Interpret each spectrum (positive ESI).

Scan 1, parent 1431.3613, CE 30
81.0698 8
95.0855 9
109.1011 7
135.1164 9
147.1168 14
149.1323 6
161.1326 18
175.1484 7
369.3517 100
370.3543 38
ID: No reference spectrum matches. Formula: undetermined. Fragments with one fitting formula: 161.1326 C12H17+, 149.1323 C11H17+, 147.1168 C11H15+, 135.1164 C10H15+, 109.1011 C8H13+, 95.0855 C7H11+, 81.0698 C6H9+. RT 701 s.

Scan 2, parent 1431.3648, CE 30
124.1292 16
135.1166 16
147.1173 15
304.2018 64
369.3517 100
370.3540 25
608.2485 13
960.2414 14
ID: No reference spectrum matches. Formula: undetermined. Fragments with one fitting formula: 147.1173 C11H15+, 135.1166 C10H15+. RT 703 s.

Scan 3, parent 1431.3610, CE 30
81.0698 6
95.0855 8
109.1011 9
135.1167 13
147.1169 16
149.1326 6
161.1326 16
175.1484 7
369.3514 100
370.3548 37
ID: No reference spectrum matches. Formula: undetermined. Fragments with one fitting formula: 161.1326 C12H17+, 149.1326 C11H17+, 147.1169 C11H15+, 135.1167 C10H15+, 109.1011 C8H13+, 95.0855 C7H11+, 81.0698 C6H9+. RT 699 s.

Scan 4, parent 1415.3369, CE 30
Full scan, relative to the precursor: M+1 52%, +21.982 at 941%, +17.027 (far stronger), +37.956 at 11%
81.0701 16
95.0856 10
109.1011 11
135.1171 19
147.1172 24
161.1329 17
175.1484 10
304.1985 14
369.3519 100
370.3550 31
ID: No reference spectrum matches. Formula: undetermined. Fragments with one fitting formula: 161.1329 C12H17+, 147.1172 C11H15+, 135.1171 C10H15+, 109.1011 C8H13+, 95.0856 C7H11+, 81.0701 C6H9+. RT 699 s.

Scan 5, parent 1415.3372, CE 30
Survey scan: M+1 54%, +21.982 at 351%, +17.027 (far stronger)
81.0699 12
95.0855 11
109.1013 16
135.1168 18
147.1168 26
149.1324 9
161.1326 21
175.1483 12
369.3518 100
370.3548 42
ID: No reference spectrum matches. Formula: undetermined. Fragments with one fitting formula: 161.1326 C12H17+, 149.1324 C11H17+, 147.1168 C11H15+, 135.1168 C10H15+, 109.1013 C8H13+, 95.0855 C7H11+, 81.0699 C6H9+. RT 695 s.

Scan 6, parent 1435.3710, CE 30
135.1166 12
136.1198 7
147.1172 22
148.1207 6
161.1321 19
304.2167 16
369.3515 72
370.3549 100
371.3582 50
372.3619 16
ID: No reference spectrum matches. Formula: undetermined. Fragments with one fitting formula: 161.1321 C12H17+, 147.1172 C11H15+, 135.1166 C10H15+. RT 698 s.

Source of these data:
Species: Homo sapiens
Instrument: Thermo Q Exactive HF hybrid Orbitrap
Study design: Human iPSC-derived cardiomyocytes with HADHA mutation or knockout were compared with wild type after fatty acid supplementation. Untargeted lipidomics was used to study fatty acid oxidation defects and cardiolipin remodeling.
Mass range: highmz
Time: 6 days
Material: iPSC-derived cardiomyocytes
Method: reversed phase C18, positive mode
Treatment: fatty acid supplementation
Genotype: HADHA mutant
Project: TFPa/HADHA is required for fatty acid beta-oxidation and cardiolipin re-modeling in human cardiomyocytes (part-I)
